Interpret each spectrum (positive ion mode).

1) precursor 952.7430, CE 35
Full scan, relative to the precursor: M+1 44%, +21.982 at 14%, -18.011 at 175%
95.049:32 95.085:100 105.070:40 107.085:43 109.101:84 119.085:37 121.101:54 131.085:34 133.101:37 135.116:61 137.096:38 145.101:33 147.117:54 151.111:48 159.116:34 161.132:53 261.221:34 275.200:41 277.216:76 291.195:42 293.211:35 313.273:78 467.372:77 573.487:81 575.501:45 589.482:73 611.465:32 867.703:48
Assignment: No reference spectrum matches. No formula scored well. Fragments with one fitting formula: 161.132 C12H17+, 159.116 C12H15+, 151.111 C10H15O+, 147.117 C11H15+, 145.101 C11H13+, 137.096 C9H13O+, 135.116 C10H15+, 133.101 C10H13+, 131.085 C10H11+, 121.101 C9H13+, 119.085 C9H11+, 109.101 C8H13+, 107.085 C8H11+, 105.070 C8H9+, 95.085 C7H11+, 95.049 C6H7O+. RT = 7.1 min

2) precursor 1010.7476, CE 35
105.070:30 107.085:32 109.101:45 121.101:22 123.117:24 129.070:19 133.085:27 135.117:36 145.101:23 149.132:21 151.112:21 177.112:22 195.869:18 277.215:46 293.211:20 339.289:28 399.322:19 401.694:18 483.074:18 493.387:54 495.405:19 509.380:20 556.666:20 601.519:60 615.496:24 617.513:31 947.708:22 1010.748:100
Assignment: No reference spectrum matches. No formula scored well. Fragments with one fitting formula: 151.112 C10H15O+, 149.132 C11H17+, 145.101 C11H13+, 135.117 C10H15+, 133.085 C6H13O3+, 129.070 C10H9+, 123.117 C9H15+, 121.101 C9H13+, 109.101 C8H13+, 107.085 C8H11+, 105.070 C8H9+. Possible markers: 133.085 (polyethylene glycol unit). The spectrum may be mixed. RT = 7.1 min

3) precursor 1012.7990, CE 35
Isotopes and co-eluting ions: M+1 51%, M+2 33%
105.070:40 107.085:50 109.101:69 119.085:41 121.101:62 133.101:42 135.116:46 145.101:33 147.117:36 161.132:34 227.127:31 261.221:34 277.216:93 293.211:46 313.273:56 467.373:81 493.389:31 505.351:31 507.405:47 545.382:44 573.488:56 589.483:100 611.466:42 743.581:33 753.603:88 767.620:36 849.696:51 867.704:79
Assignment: Tentative composition C58H110NO12+. A better scan would help confirm this. (p = 0.75). RT = 7.1 min.
Annotated peaks: m/z 867.704 C55H95O7+ | m/z 849.696 C55H93O6+ | m/z 767.620 C42H87O11+ | m/z 589.483 C37H65O5+ | m/z 573.488 C37H65O4+ | m/z 507.405 C31H55O5+ | m/z 505.351 C30H49O6+ | m/z 493.389 C30H53O5+ | m/z 467.373 C28H51O5+ | m/z 313.273 C19H37O3+ | m/z 293.211 C18H29O3+ | m/z 277.216 C18H29O2+ | m/z 261.221 C18H29O+ | m/z 227.127 C12H19O4+ | m/z 161.132 C12H17+ | m/z 147.117 C11H15+ | m/z 145.101 C11H13+ | m/z 135.116 C10H15+ | m/z 133.101 C10H13+ | m/z 121.101 C9H13+ | m/z 119.085 C9H11+ | m/z 109.101 C8H13+ | m/z 107.085 C8H11+ | m/z 105.070 C8H9+

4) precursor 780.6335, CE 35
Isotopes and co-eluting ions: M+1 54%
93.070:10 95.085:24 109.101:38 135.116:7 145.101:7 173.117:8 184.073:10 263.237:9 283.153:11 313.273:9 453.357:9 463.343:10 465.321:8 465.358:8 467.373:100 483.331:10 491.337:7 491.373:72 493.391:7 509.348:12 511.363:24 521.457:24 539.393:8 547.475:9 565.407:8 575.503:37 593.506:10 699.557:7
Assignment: Tentative composition C46H86NO8+. RT = 7.1 min.
Annotated peaks: m/z 575.503 C37H67O4+ | m/z 565.407 C33H57O7+ | m/z 539.393 C31H55O7+ | m/z 521.457 C33H61O4+ | m/z 511.363 C29H51O7+ | m/z 509.348 C29H49O7+ | m/z 491.373 C30H51O5+ | m/z 483.331 C27H47O7+ | m/z 467.373 C28H51O5+ | m/z 465.358 C28H49O5+ | m/z 465.321 C27H45O6+ | m/z 453.357 C27H49O5+ | m/z 313.273 C19H37O3+ | m/z 283.153 C15H23O5+ | m/z 263.237 C18H31O+ | m/z 184.073 C9H12O4+• | m/z 173.117 C9H17O3+ | m/z 145.101 C11H13+ | m/z 135.116 C10H15+ | m/z 109.101 C8H13+ | m/z 95.085 C7H11+ | m/z 93.070 C7H9+

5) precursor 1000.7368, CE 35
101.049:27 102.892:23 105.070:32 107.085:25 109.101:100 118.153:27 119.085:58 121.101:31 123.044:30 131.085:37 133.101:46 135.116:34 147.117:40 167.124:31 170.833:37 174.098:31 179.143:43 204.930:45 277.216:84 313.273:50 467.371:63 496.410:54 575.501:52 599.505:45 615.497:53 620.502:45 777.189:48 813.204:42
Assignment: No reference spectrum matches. No formula scored well. Fragments with one fitting formula: 147.117 C11H15+, 135.116 C10H15+, 133.101 C10H13+, 131.085 C10H11+, 123.044 C7H7O2+, 121.101 C9H13+, 119.085 C9H11+, 109.101 C8H13+, 107.085 C8H11+, 105.070 C8H9+. The spectrum may be mixed. RT = 7.1 min

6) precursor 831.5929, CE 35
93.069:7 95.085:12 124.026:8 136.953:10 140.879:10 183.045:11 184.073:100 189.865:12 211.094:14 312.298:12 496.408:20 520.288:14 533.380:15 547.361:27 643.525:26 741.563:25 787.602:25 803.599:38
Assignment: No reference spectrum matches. No formula scored well. Neutral losses: CO2 to 787.602. Fragments with one fitting formula: 95.085 C7H11+, 93.069 C7H9+. RT = 7.1 min

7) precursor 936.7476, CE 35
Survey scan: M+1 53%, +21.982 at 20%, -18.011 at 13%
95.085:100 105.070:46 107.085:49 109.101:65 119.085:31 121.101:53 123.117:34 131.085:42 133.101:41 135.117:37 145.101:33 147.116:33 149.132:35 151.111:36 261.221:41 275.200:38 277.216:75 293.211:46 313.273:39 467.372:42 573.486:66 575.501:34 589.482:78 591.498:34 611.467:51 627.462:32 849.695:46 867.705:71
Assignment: Tentative composition C55H102NO10+. (p = 0.65). RT = 7.1 min.
Annotated peaks: m/z 591.498 C37H67O5+ | m/z 589.482 C37H65O5+ | m/z 575.501 C37H67O4+ | m/z 573.486 C37H65O4+ | m/z 467.372 C28H51O5+ | m/z 313.273 C19H37O3+ | m/z 293.211 C18H29O3+ | m/z 277.216 C18H29O2+ | m/z 275.200 C18H27O2+ | m/z 261.221 C18H29O+ | m/z 151.111 C10H15O+ | m/z 149.132 C11H17+ | m/z 147.116 C11H15+ | m/z 145.101 C11H13+ | m/z 135.117 C10H15+ | m/z 133.101 C10H13+ | m/z 131.085 C10H11+ | m/z 123.117 C9H15+ | m/z 121.101 C9H13+ | m/z 119.085 C9H11+ | m/z 109.101 C8H13+ | m/z 107.085 C8H11+ | m/z 105.070 C8H9+ | m/z 95.085 C7H11+

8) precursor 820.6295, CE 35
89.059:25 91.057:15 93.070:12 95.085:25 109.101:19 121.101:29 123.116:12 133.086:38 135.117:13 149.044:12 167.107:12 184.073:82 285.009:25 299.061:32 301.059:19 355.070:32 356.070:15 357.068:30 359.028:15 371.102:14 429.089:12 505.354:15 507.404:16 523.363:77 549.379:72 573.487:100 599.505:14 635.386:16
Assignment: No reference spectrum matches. No formula scored well. Fragments with one fitting formula: 167.107 C10H15O2+, 149.044 C5H9O5+, 135.117 C10H15+, 133.086 C6H13O3+, 123.116 C9H15+, 121.101 C9H13+, 109.101 C8H13+, 95.085 C7H11+, 93.070 C7H9+, 89.059 C4H9O2+. Possible markers: 133.086 (polyethylene glycol unit), 89.059 (polyethylene glycol unit). The spectrum may be mixed. RT = 7.2 min

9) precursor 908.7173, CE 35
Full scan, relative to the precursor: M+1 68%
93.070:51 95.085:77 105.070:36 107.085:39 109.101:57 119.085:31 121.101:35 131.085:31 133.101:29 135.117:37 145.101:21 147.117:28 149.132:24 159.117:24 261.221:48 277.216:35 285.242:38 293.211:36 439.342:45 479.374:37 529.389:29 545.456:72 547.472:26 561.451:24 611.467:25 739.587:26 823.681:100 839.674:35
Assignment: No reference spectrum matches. No formula scored well. Fragments with one fitting formula: 159.117 C12H15+, 149.132 C11H17+, 147.117 C11H15+, 145.101 C11H13+, 135.117 C10H15+, 133.101 C10H13+, 131.085 C10H11+, 121.101 C9H13+, 119.085 C9H11+, 109.101 C8H13+, 107.085 C8H11+, 105.070 C8H9+, 95.085 C7H11+, 93.070 C7H9+. RT = 7.2 min

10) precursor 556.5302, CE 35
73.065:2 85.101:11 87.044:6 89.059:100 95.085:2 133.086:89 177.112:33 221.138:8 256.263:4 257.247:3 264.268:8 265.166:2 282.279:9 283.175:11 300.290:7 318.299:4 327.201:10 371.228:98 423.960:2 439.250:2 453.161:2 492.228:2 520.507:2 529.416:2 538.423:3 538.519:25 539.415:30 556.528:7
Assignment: Tentative composition C34H70NO4+. (p = 0.66) The spectrum may be mixed. RT = 7.2 min.
Annotated peaks: m/z 556.528 precursor | m/z 538.519 C34H68NO3+ loss of H2O | m/z 300.290 C18H38NO2+ | m/z 282.279 C18H36NO+ | m/z 264.268 C18H34N+ | m/z 87.044 C4H7O2+ | m/z 85.101 C6H13+

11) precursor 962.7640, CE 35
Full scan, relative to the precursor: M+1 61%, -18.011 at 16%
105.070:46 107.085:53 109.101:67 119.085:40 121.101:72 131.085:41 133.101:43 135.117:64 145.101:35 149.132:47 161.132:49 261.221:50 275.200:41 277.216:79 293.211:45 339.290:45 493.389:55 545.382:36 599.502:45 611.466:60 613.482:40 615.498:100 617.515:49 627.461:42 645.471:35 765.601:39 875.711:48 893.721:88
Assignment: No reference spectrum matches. No formula scored well. Fragments with one fitting formula: 161.132 C12H17+, 149.132 C11H17+, 145.101 C11H13+, 135.117 C10H15+, 133.101 C10H13+, 131.085 C10H11+, 121.101 C9H13+, 119.085 C9H11+, 109.101 C8H13+, 107.085 C8H11+, 105.070 C8H9+. RT = 7.2 min

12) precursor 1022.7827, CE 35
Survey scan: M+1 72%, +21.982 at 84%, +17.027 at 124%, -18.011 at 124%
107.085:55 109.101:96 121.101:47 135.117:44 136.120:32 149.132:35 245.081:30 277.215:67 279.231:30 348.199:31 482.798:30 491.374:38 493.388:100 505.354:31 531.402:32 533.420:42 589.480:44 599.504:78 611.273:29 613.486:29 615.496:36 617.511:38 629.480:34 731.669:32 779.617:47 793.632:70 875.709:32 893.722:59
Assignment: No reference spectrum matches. No formula scored well. Fragments with one fitting formula: 149.132 C11H17+, 135.117 C10H15+, 121.101 C9H13+, 109.101 C8H13+, 107.085 C8H11+. RT = 7.2 min

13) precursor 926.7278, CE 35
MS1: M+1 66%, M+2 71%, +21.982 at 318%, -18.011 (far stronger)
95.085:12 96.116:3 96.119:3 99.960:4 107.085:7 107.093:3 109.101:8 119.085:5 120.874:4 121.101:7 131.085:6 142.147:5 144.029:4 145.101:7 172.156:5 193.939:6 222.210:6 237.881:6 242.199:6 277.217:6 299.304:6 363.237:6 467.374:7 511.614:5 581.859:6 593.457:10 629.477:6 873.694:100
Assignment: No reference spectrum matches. No formula scored well. Fragments with one fitting formula: 145.101 C11H13+, 131.085 C10H11+, 121.101 C9H13+, 109.101 C8H13+, 107.085 C8H11+, 95.085 C7H11+. RT = 7.2 min

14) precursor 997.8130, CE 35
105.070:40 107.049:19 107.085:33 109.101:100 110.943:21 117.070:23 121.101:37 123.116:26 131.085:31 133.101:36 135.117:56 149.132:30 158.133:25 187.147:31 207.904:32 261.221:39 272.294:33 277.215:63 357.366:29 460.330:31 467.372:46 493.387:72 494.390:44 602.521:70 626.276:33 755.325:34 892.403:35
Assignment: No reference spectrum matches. No formula scored well. Fragments with one fitting formula: 149.132 C11H17+, 135.117 C10H15+, 133.101 C10H13+, 131.085 C10H11+, 123.116 C9H15+, 121.101 C9H13+, 117.070 C9H9+, 109.101 C8H13+, 107.085 C8H11+, 107.049 C7H7O+, 105.070 C8H9+. RT = 7.2 min

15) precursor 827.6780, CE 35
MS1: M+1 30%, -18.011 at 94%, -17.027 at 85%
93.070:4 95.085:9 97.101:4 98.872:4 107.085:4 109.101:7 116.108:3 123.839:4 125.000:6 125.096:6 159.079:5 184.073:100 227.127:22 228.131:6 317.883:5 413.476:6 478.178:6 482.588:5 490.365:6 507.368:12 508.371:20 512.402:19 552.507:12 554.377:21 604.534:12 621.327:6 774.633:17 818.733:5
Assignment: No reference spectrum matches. No formula scored well. Fragments with one fitting formula: 125.096 C8H13O+, 109.101 C8H13+, 95.085 C7H11+. RT = 7.2 min

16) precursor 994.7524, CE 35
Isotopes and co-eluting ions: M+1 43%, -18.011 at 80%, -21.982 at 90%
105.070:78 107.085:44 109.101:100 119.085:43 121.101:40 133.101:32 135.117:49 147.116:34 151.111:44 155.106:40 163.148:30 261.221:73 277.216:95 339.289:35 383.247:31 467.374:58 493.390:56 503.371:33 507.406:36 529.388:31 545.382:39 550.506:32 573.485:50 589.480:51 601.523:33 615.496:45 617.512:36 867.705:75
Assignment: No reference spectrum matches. No formula scored well. Fragments with one fitting formula: 163.148 C12H19+, 155.106 C9H15O2+, 151.111 C10H15O+, 147.116 C11H15+, 135.117 C10H15+, 133.101 C10H13+, 121.101 C9H13+, 119.085 C9H11+, 109.101 C8H13+, 107.085 C8H11+, 105.070 C8H9+. RT = 7.2 min

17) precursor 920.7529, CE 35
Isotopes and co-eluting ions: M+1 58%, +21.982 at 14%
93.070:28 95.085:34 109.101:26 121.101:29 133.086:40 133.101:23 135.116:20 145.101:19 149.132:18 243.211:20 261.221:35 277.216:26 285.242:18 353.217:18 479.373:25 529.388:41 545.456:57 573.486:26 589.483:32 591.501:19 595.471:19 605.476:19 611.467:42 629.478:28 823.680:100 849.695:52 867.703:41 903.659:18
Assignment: Tentative composition C55H102NO9+. RT = 7.3 min.
Annotated peaks: m/z 867.703 C55H95O7+ loss of 2 H2O + NH3 | m/z 849.695 C55H93O6+ loss of H9NO3 | m/z 823.680 C53H91O6+ loss of C2H11NO3 | m/z 605.476 C37H65O6+ | m/z 589.483 C37H65O5+ | m/z 573.486 C37H65O4+ | m/z 545.456 C35H61O4+ | m/z 479.373 C29H51O5+ | m/z 353.217 C16H33O8+ | m/z 285.242 C17H33O3+ | m/z 277.216 C18H29O2+ | m/z 261.221 C18H29O+ | m/z 243.211 C18H27+ | m/z 149.132 C11H17+ | m/z 145.101 C11H13+ | m/z 135.116 C10H15+ | m/z 133.101 C10H13+ | m/z 121.101 C9H13+ | m/z 109.101 C8H13+ | m/z 95.085 C7H11+ | m/z 93.070 C7H9+

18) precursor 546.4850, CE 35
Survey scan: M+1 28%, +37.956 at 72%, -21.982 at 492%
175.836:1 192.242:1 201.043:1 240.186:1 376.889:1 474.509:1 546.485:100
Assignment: The ion is C33H65NNaO3+. This ion alone may not settle the call. RT = 7.3 min

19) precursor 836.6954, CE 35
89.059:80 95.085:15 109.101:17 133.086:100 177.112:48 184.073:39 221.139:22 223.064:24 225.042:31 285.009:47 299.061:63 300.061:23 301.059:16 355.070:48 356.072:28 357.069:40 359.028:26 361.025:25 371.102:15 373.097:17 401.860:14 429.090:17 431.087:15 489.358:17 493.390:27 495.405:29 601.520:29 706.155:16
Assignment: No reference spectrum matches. No formula scored well. Fragments with one fitting formula: 133.086 C6H13O3+, 109.101 C8H13+, 95.085 C7H11+, 89.059 C4H9O2+. Possible markers: 133.086 (polyethylene glycol unit), 89.059 (polyethylene glycol unit). The spectrum may be mixed. RT = 7.3 min

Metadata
Organism: Homo sapiens
Instrument: Obitrap ID-X Tribrid
Study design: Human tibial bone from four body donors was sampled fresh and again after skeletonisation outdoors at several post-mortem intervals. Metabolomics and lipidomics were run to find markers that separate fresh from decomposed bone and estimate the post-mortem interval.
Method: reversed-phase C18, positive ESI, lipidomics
Decomposition stage: Fresh
Time: 2-10 days (fresh, pre-placement)
Clinical group: deceased body donor
Material: tibial bone
Dataset: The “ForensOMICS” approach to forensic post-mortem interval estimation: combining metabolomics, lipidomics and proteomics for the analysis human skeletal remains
